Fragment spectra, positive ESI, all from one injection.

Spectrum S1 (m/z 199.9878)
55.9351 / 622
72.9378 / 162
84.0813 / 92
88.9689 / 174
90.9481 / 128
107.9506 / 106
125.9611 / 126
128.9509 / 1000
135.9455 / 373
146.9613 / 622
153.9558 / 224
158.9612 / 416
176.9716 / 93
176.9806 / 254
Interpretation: Reads as inorganic or metal-containing ion. Estimated probability 0.80. RT 0.9 min.

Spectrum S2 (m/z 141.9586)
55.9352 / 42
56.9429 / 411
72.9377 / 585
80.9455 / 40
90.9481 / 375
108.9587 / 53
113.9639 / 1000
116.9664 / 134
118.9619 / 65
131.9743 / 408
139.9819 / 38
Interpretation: Reads as inorganic or metal-containing ion. Estimated probability 0.80. RT 0.9 min.

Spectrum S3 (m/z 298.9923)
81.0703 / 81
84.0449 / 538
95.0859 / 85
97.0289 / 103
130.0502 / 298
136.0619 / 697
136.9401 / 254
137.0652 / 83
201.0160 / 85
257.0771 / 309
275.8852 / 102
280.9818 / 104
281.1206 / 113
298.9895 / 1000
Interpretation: Mass differences fit H3PO4 to 201.0160, C6H10O5 to 136.9401. Fragments with one fitting formula: 97.0289 C5H5O2+, 95.0859 C7H11+, 84.0449 C4H6NO+, 81.0703 C6H9+. RT 0.6 min.

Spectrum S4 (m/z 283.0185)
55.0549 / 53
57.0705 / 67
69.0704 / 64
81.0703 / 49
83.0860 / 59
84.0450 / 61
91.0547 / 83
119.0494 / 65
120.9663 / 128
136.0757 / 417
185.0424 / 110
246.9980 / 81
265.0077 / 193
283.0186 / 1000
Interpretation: Ion formula C6H13NaO9P+; adduct and structure open. A better scan would help confirm this. RT 0.9 min.

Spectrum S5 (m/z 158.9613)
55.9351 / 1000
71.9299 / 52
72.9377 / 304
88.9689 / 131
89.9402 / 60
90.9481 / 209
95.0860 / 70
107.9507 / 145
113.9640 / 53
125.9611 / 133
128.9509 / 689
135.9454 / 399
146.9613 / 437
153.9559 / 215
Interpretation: Reads as inorganic or metal-containing ion. Estimated probability 0.80. RT 1.1 min.

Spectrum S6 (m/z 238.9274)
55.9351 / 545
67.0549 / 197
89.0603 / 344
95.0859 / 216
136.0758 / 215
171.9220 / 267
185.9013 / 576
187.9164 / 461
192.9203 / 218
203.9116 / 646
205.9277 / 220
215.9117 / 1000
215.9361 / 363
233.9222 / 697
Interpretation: Reads as inorganic or metal-containing ion. Estimated probability 0.80. RT 1.0 min.

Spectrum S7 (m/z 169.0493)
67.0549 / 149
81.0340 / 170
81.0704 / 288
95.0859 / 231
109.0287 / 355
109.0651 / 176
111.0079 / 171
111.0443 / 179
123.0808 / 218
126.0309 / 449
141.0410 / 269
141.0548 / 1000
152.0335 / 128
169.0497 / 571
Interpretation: Likely formula C8H8O4 ([M+H]+, ion C8H9O4+). Estimated probability 0.83. RT 0.7 min.
Fragment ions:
m/z 169.0497 C8H9O4+ precursor
m/z 141.0548 C7H9O3+ loss of CO
m/z 126.0309 C6H6O3+•
m/z 111.0443 C6H7O2+ loss of C2H2O2
m/z 111.0079 C5H3O3+ loss of C3H6O
m/z 109.0287 C6H5O2+ loss of C2H4O2
m/z 81.0704 C6H9+ loss of C2O4
m/z 81.0340 C5H5O+ loss of C3H4O3
m/z 67.0549 C5H7+ loss of C3H2O4
Possible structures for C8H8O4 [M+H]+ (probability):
2,6-Dimethoxyquinone, COC1=CC(=O)C=C(OC)C1=O: 0.13
2,5-Dimethoxy-1,4-benzoquinone, COC1=CC(=O)C(OC)=CC1=O: 0.12
2,3-Dimethoxy-1,4-benzoquinone, COC1=C(OC)C(=O)C=CC1=O: 0.06
4,5-dimethoxycyclohexa-3,5-diene-1,2-dione, COC1=CC(=O)C(=O)C=C1OC: 0.06
3,5-dimethoxycyclohexa-3,5-diene-1,2-dione, COC1=CC(=O)C(=O)C(OC)=C1: 0.05
none of these: 0.58

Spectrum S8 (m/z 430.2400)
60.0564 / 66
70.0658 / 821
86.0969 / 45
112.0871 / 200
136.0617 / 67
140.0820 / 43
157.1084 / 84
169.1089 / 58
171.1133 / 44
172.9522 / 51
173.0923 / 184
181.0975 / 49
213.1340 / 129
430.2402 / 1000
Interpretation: Fragments with one fitting formula: 173.0923 C7H13N2O3+, 157.1084 C6H13N4O+, 140.0820 C6H10N3O+, 112.0871 C5H10N3+, 86.0969 C5H12N+, 70.0658 C4H8N+. RT 0.8 min.

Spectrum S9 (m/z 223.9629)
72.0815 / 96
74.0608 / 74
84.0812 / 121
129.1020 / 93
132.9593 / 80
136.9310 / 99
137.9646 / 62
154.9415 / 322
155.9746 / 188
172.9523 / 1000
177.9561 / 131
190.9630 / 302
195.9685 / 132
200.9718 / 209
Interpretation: Reads as inorganic or metal-containing ion. Estimated probability 0.80. RT 0.8 min.

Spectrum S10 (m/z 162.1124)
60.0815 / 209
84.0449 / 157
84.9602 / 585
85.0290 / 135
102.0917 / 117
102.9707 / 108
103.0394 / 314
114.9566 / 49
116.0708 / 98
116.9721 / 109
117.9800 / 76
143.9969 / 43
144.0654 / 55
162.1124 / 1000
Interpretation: Ion formula C7H16NO3+; adduct and structure open. Estimated probability 0.96. RT 1.0 min.
Fragment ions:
m/z 162.1124 C7H16NO3+ precursor
m/z 116.0708 C5H10NO2+ loss of C2H6O
m/z 103.0394 C4H7O3+ loss of C3H9N
m/z 102.0917 C5H12NO+ loss of C2H4O2
m/z 85.0290 C4H5O2+ loss of C3H11NO
m/z 84.0449 C4H6NO+ loss of C3H10O2
m/z 60.0815 C3H10N+ loss of C4H6O3

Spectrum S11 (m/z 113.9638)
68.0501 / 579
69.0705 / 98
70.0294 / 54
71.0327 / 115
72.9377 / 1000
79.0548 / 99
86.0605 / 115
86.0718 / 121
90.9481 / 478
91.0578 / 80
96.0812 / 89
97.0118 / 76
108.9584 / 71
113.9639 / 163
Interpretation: Likely iron adduct ion: FeC2H4NO+. Estimated probability 0.97. RT 1.0 min.

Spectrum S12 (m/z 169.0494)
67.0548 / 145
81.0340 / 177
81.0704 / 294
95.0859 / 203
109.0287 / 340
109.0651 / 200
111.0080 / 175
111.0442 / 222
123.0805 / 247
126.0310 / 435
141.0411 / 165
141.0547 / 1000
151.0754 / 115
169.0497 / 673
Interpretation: Likely formula C8H8O4 ([M+H]+, ion C8H9O4+). Estimated probability 0.84. RT 0.9 min.
Fragment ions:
m/z 169.0497 C8H9O4+ precursor
m/z 141.0547 C7H9O3+ loss of CO
m/z 126.0310 C6H6O3+•
m/z 111.0442 C6H7O2+ loss of C2H2O2
m/z 111.0080 C5H3O3+ loss of C3H6O
m/z 109.0287 C6H5O2+ loss of C2H4O2
m/z 81.0704 C6H9+ loss of C2O4
m/z 81.0340 C5H5O+ loss of C3H4O3
m/z 67.0548 C5H7+ loss of C3H2O4
Possible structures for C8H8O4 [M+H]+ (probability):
2,6-Dimethoxyquinone, COC1=CC(=O)C=C(OC)C1=O: 0.13
2,5-Dimethoxy-1,4-benzoquinone, COC1=CC(=O)C(OC)=CC1=O: 0.12
2,3-Dimethoxy-1,4-benzoquinone, COC1=C(OC)C(=O)C=CC1=O: 0.06
4,5-dimethoxycyclohexa-3,5-diene-1,2-dione, COC1=CC(=O)C(=O)C=C1OC: 0.06
3,5-dimethoxycyclohexa-3,5-diene-1,2-dione, COC1=CC(=O)C(=O)C(OC)=C1: 0.05
none of these: 0.58

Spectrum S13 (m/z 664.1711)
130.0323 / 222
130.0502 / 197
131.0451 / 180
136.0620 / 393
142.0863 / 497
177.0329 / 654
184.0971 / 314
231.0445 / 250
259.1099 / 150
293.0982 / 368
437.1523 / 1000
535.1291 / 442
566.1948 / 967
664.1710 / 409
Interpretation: Mass differences fit H3PO4 to 566.1948, C5H7NO3 to 535.1291. Fragments with one fitting formula: 130.0502 C5H8NO3+. RT 0.9 min.

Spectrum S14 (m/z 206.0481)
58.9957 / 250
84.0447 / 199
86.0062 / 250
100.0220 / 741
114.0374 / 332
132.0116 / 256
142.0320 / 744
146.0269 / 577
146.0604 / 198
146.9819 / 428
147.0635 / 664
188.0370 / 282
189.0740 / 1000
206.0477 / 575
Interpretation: Ion formula C7H12NO4S+; adduct and structure open. A better scan would help confirm this. Estimated probability 0.97. RT 0.8 min.
Fragment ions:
m/z 206.0477 C7H12NO4S+ precursor
m/z 146.0269 C5H8NO2S+ loss of C2H4O2
m/z 142.0320 C6H8NOS+ loss of CH2O2 + H2O
m/z 132.0116 C4H6NO2S+ loss of C3H6O2
m/z 114.0374 C5H8NS+ loss of C2H4O4
m/z 100.0220 C4H6NS+ loss of C3H6O4
m/z 86.0062 C3H4NS+ loss of C4H8O4
m/z 84.0447 C4H6NO+ loss of C3H6O3S
m/z 58.9957 C2H3S+ loss of C5H9NO4
Possible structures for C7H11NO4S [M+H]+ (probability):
O=C(O)CCC1NC(C(=O)O)CS1 (in silico): 0.07
CC(C(=O)O)C1NC(C(=O)O)CS1 (in silico): 0.06
none of these: 0.87

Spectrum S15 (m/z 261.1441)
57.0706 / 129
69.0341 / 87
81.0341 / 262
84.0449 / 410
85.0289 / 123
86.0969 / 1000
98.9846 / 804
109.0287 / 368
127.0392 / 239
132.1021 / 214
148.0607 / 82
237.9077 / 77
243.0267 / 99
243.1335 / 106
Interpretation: Ion formula probably C11H21N2O5+. Estimated probability 0.78. RT 1.0 min.
Fragment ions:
m/z 243.1335 C11H19N2O4+ loss of H2O
m/z 148.0607 C5H10NO4+ loss of C6H11NO
m/z 132.1021 C6H14NO2+ loss of C5H7NO3
m/z 127.0392 C6H7O3+ loss of C5H14N2O2
m/z 109.0287 C6H5O2+ loss of C5H16N2O3
m/z 86.0969 C5H12N+ loss of C6H9NO5
m/z 85.0289 C4H5O2+ loss of C7H16N2O3
m/z 84.0449 C4H6NO+ loss of C7H15NO4
m/z 81.0341 C5H5O+ loss of C6H16N2O4
m/z 69.0341 C4H5O+ loss of C7H16N2O4
m/z 57.0706 C4H9+

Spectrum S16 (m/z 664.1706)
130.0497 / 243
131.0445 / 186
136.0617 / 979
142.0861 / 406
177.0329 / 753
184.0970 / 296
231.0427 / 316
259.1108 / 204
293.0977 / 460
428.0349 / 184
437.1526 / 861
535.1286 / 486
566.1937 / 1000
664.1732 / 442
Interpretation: Mass differences fit C5H7NO3 to 535.1286. Fragments with one fitting formula: 130.0497 C5H8NO3+. RT 0.7 min.

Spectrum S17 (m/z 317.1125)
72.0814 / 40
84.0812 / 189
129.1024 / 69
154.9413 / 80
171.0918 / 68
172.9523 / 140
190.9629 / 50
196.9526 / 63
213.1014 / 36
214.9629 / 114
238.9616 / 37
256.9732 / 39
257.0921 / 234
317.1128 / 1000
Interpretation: Mass differences fit C2H4O2 to 257.0921. Fragments with one fitting formula: 171.0918 C11H11N2+, 84.0812 C5H10N+, 72.0814 C4H10N+. RT 1.0 min.

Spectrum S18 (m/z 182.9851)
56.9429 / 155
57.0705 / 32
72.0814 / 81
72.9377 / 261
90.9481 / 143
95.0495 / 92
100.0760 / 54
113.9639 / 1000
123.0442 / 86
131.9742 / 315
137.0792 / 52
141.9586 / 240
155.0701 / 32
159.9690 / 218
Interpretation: Reads as inorganic or metal-containing ion. Estimated probability 0.80. RT 0.8 min.

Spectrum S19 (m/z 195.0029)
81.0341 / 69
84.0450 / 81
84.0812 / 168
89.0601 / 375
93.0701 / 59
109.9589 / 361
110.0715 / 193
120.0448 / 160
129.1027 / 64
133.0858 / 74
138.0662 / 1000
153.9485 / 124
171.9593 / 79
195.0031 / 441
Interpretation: Unknown. RT 0.8 min.

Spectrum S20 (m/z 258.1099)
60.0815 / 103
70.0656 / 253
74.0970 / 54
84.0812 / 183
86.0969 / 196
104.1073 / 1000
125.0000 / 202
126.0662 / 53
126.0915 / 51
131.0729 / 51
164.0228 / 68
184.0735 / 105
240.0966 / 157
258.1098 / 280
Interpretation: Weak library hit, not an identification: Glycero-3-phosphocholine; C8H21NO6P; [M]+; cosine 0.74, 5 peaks. Ranked ion formulas (unconfirmed): C8H21NO6P+, score 0.68; C10H21KNO4+, score 0.21. The first would be C8H20NO6P as [M+H]+. If C8H21NO6P+: fragment formulas: 184.0735 C5H15NO4P+, 126.0915 C7H12NO+, 125.0000 C2H6O4P+, 104.1073 C5H14NO+, 86.0969 C5H12N+, 84.0812 C5H10N+, 74.0970 C4H12N+, 70.0656 C4H8N+, 60.0815 C3H10N+. RT 0.9 min.

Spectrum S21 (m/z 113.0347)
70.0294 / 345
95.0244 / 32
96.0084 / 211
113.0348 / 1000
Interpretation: Likely Uracil, O=c1cc[nH]c(=O)[nH]1 (C4H4N2O2, [M+H]+). Estimated probability 0.81. RT 0.5 min.
Fragment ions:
m/z 113.0348 C4H5N2O2+ precursor
m/z 96.0084 C4H2NO2+ loss of NH3
m/z 95.0244 C4H3N2O+ loss of H2O
m/z 70.0294 C3H4NO+ loss of HNCO
Possible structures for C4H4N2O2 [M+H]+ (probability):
Uracil, O=c1cc[nH]c(=O)[nH]1: 0.81
none of these: 0.19

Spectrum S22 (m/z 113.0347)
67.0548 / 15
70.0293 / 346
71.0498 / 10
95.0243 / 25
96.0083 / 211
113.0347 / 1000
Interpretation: Likely Uracil, O=c1cc[nH]c(=O)[nH]1 (C4H4N2O2, [M+H]+). Estimated probability 0.81. RT 0.9 min.
Fragment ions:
m/z 113.0347 C4H5N2O2+ precursor
m/z 96.0083 C4H2NO2+ loss of NH3
m/z 95.0243 C4H3N2O+ loss of H2O
m/z 70.0293 C3H4NO+ loss of HNCO
Possible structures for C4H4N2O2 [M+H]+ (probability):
Uracil, O=c1cc[nH]c(=O)[nH]1: 0.81
none of these: 0.19

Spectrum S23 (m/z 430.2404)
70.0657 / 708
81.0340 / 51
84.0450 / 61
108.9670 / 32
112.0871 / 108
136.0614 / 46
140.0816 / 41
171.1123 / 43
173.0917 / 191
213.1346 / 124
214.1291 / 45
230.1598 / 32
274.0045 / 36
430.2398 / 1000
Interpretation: Fragments with one fitting formula: 173.0917 C7H13N2O3+, 140.0816 C6H10N3O+, 112.0871 C5H10N3+, 84.0450 C4H6NO+, 81.0340 C5H5O+, 70.0657 C4H8N+. RT 0.9 min.

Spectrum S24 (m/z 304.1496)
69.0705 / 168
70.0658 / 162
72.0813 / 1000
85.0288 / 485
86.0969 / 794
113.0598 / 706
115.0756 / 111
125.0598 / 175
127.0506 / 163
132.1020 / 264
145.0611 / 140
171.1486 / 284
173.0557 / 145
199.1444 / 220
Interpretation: Ion formula probably C12H22N3O6+. Estimated probability 0.58. RT 1.0 min.
Fragment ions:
m/z 199.1444 C10H19N2O2+ loss of C2H3NO4
m/z 173.0557 C6H9N2O4+ loss of C6H13NO2
m/z 145.0611 C5H9N2O3+ loss of C7H13NO3
m/z 132.1020 C6H14NO2+ loss of C6H8N2O4
m/z 127.0506 C5H7N2O2+ loss of C7H15NO4
m/z 125.0598 C7H9O2+ loss of C5H13N3O4
m/z 115.0756 C6H11O2+ loss of C6H11N3O4
m/z 113.0598 C6H9O2+ loss of C6H13N3O4
m/z 86.0969 C5H12N+
m/z 85.0288 C4H5O2+
m/z 72.0813 C4H10N+
m/z 70.0658 C4H8N+
m/z 69.0705 C5H9+
Possible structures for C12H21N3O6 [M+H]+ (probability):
Asp-Gly-Ile, CCC(C)C(NC(=O)CNC(=O)C(N)CC(=O)O)C(=O)O: 0.23
Gly-Asp-Ile, CCC(C)C(NC(=O)C(CC(=O)O)NC(=O)CN)C(=O)O: 0.07
none of these: 0.70

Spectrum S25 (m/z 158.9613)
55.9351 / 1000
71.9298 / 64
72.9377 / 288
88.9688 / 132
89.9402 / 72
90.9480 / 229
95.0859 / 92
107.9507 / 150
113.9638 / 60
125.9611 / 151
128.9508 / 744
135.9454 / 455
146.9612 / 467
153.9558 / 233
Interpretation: Reads as inorganic or metal-containing ion. Estimated probability 0.80. RT 0.9 min.

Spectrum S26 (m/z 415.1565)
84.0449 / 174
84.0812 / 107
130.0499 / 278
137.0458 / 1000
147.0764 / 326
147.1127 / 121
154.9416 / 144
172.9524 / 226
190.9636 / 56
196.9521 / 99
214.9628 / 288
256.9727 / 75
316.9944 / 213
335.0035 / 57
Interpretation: Fragments with one fitting formula: 147.1127 C6H15N2O2+, 147.0764 C5H11N2O3+, 130.0499 C5H8NO3+, 84.0812 C5H10N+, 84.0449 C4H6NO+. RT 0.6 min.

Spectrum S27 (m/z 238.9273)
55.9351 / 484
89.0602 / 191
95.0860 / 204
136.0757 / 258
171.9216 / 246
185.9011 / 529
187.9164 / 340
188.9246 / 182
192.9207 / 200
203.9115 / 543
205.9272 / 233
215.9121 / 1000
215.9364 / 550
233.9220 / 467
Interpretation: Reads as inorganic or metal-containing ion. Estimated probability 0.80. RT 0.8 min.

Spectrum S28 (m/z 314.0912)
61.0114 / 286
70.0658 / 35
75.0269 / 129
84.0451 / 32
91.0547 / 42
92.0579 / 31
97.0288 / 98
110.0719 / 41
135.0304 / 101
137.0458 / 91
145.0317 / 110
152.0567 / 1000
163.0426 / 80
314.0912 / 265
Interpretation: [M+H]+ of C11H15N5O4S; best candidate, uncertain: CSCC1OC(n2cnc3c(=O)[nH]c(N)nc32)C(O)C1O. Estimated probability 0.52. RT 1.1 min.
Fragment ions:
m/z 314.0912 C11H16N5O4S+ precursor
m/z 163.0426 C6H11O3S+ loss of C5H5N5O
m/z 152.0567 C5H6N5O+ loss of C6H10O3S
m/z 145.0317 C6H9O2S+ loss of C5H7N5O2
m/z 137.0458 C5H5N4O+ loss of C6H11NO3S
m/z 135.0304 C5H3N4O+ loss of C6H13NO3S
m/z 110.0719 C5H8N3+
m/z 97.0288 C5H5O2+
m/z 91.0547 C7H7+
m/z 75.0269 C3H7S+
m/z 61.0114 C2H5S+
Possible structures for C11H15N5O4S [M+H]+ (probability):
CSCC1OC(n2cnc3c(=O)[nH]c(N)nc32)C(O)C1O: 0.52
CSCC1OC(n2c(=O)[nH]c3c(N)ncnc32)C(O)C1O: 0.04
none of these: 0.44

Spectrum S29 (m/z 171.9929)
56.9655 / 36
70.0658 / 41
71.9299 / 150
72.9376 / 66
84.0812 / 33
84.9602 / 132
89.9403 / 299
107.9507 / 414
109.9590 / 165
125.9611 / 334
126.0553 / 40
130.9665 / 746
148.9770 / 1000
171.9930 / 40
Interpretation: Reads as inorganic or metal-containing ion. Estimated probability 0.80. RT 0.9 min.

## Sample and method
Species: Golden Syrian hamster
MS platform: Q Exactive Plus
Study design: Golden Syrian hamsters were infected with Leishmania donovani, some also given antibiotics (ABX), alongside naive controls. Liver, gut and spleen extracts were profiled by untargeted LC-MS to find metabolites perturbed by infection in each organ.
Treatment: no antibiotics
Material: liver
Health: infected with Leishmania donovani
Method: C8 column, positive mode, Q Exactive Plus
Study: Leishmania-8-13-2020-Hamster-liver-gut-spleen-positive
